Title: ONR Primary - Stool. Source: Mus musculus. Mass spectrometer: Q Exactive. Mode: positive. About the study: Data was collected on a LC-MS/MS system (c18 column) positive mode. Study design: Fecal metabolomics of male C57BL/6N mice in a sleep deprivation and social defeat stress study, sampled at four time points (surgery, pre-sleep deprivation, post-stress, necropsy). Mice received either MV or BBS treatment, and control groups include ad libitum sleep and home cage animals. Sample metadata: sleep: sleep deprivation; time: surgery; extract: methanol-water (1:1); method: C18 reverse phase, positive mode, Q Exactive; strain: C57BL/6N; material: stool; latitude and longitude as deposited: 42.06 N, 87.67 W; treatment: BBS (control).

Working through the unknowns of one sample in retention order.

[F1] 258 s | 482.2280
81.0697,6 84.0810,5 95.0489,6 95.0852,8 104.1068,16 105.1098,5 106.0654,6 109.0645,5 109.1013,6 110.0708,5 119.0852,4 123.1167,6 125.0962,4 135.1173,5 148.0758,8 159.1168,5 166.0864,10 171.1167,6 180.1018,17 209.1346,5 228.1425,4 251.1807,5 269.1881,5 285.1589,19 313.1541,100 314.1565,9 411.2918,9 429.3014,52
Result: By mass alone: 171.1167 C13H15+, 123.1167 C9H15+, 104.1068 C5H14NO+, 95.0852 C7H11+, 81.0697 C6H9+. No formula scored well. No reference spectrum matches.

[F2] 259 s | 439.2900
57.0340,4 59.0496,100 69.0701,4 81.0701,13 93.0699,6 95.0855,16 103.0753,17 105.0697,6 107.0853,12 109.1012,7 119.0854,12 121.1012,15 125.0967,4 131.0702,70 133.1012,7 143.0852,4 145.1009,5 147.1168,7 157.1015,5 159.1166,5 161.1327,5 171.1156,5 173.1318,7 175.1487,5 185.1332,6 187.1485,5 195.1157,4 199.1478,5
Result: By mass alone: 131.0702 C6H11O3+, 121.1012 C9H13+, 103.0753 C5H11O2+, 95.0855 C7H11+, 59.0496 C3H7O+. Formula candidates: C21H43O9+ (100% of fragment height). Top candidate: [M+H]+ of C21H42O9. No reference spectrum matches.

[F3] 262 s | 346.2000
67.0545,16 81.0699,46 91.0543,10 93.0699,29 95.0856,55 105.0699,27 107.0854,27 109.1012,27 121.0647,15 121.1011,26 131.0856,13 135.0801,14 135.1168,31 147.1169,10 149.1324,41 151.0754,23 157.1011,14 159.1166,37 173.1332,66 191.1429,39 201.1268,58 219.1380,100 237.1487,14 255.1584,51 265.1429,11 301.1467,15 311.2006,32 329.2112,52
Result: By mass alone: 173.1332 C13H17+, 159.1166 C12H15+, 149.1324 C11H17+, 95.0856 C7H11+, 81.0699 C6H9+. Formula candidates: C20H28NO4+ (90% of fragment height). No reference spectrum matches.

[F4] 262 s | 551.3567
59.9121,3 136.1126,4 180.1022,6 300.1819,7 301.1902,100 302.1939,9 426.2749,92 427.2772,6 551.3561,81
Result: Peaks explained: 426.2749 C25H36N3O3+, 301.1902 C18H25N2O2+. Tentative composition C32H47N4O4+. Estimated probability 0.50.

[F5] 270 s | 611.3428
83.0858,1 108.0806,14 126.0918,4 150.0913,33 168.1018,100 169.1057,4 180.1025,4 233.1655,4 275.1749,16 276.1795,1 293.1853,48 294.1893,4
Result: Peaks explained: 293.1853 C16H25N2O3+, 275.1749 C16H23N2O2+, 168.1018 C9H14NO2+, 150.0913 C9H12NO+. Tentative composition C33H47N4O7+. Class: Tetrapyrroles and derivatives. Estimated probability 0.85.

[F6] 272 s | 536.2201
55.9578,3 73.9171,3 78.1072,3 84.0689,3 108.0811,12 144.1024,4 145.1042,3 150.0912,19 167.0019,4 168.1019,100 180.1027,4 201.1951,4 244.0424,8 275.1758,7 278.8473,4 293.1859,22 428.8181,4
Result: By mass alone: 150.0912 C9H12NO+, 108.0811 C7H10N+. Formula candidates: C29H34N3O5S+ (73% of fragment height). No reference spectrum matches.

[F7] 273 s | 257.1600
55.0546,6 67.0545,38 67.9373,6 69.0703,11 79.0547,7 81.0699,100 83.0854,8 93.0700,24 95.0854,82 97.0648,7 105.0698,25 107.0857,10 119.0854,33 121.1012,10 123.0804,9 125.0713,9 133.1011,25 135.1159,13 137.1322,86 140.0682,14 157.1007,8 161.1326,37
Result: Tentative composition C11H21N4O3+. This spectrum alone may not be enough to confirm it. Estimated probability 0.73.
Structure candidates for C11H20N4O3 [M+H]+, most likely first: N=C(N)NCCCCC(=O)N1CCCC1C(=O)O (in silico) (0.13); not listed (0.87)

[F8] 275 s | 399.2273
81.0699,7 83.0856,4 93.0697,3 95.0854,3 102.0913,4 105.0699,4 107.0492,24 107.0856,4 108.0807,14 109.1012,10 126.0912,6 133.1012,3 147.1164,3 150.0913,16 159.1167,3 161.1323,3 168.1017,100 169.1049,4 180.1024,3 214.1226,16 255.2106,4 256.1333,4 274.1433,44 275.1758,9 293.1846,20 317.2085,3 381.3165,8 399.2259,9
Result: C23H31N2O4+; most likely C23H30N2O4 as [M+H]+. No structure assigned. Estimated probability 0.81.

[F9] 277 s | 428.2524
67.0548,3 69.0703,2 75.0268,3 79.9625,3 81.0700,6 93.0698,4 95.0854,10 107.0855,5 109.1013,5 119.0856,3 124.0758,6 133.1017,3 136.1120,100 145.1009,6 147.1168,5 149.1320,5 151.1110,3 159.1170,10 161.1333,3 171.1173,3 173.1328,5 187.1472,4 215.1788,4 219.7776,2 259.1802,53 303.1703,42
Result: By mass alone: 159.1170 C12H15+, 145.1009 C11H13+, 136.1120 C9H14N+, 95.0854 C7H11+, 81.0700 C6H9+. No formula scored well. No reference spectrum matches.

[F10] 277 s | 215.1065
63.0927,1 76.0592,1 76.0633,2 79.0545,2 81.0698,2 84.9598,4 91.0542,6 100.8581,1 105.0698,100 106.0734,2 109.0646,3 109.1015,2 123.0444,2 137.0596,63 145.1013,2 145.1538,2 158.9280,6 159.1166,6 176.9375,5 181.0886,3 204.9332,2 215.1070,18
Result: Mass differences fit C6H6 to 137.0596. Assigned ions: 159.1166 C12H15+, 137.0596 C8H9O2+, 105.0698 C8H9+, 91.0542 C7H7+. Tentatively Dihydropinosylvin, Oc1cc(O)cc(CCc2ccccc2)c1 or a related isomer (C14H14O2, [M+H]+). Class: Stilbenes. Estimated probability 0.50.
Structure candidates for C14H14O2 [M+H]+, most likely first: Phenylethyl resorcinol, CC(c1ccccc1)c1ccc(O)cc1O (0.30); Dihydropinosylvin, Oc1cc(O)cc(CCc2ccccc2)c1 (0.15); 2-(1-phenylethyl)benzene-1,3-diol, CC(c1ccccc1)c1c(O)cccc1O (0.05); not listed (0.50)

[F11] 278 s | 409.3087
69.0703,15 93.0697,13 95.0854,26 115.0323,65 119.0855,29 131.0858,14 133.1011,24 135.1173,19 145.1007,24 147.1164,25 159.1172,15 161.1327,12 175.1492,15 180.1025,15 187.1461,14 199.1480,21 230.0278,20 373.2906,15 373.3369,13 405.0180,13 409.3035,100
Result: The ion is C28H41O2+. This scan alone may not settle the call. Estimated probability 0.91.

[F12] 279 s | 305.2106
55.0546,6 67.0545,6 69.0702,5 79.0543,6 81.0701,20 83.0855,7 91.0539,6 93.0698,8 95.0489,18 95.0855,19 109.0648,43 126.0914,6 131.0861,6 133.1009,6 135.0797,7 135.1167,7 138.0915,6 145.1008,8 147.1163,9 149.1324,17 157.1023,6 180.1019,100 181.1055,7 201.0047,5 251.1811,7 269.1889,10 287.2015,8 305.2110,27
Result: Mass differences fit 2 H2O to 269.1889. C19H29O3+; most likely C19H28O3 as [M+H]+. No structure assigned. Estimated probability 0.76.
Structure candidates for C19H28O3 [M+H]+, most likely first: CC12CCC(=O)C=C1CCC1C2CCC2(C)C1CCC2(O)O (0.07); CC1=CC(=O)CC2C1(C)CCC1CC(CC(=O)O)CCC12C (0.05); CC12CCC3C(CCC4=CC(=O)CCC43C)C1C(O)(O)CC2 (0.03); not listed (0.85)

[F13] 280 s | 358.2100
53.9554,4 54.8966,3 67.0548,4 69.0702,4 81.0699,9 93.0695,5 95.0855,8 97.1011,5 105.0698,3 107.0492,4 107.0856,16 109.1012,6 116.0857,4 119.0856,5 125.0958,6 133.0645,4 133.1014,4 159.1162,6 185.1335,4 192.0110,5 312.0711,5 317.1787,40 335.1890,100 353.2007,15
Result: By mass alone: 159.1162 C12H15+, 109.1012 C8H13+, 107.0856 C8H11+, 95.0855 C7H11+, 81.0699 C6H9+. No formula scored well. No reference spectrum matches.

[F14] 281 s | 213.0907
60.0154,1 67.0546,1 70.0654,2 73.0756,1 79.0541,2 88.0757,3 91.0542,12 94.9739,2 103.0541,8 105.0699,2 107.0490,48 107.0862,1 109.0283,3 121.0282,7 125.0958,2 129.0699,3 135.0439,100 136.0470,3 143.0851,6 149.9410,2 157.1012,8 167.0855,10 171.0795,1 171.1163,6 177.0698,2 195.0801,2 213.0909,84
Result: Mass differences fit CH2O2 to 167.0855, C6H6 to 135.0439. Fragment formulas: 135.0439 C8H7O2+, 107.0490 C7H7O+. Tentatively Pinosylvin, Oc1cc(O)cc(C=Cc2ccccc2)c1 (C14H12O2, [M+H]+). Class: Stilbenes. Estimated probability 0.61.
Structure candidates for C14H12O2 [M+H]+, most likely first: Pinosylvin, Oc1cc(O)cc(C=Cc2ccccc2)c1 (0.61); 2-phenyl-2,3-dihydro-1-benzofuran-4-ol, Oc1cccc2c1CC(c1ccccc1)O2 (0.04); not listed (0.35)

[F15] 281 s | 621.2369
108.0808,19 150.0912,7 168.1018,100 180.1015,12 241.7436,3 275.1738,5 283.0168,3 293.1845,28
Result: By mass alone: 150.0912 C9H12NO+, 108.0808 C7H10N+. No formula scored well. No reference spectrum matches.
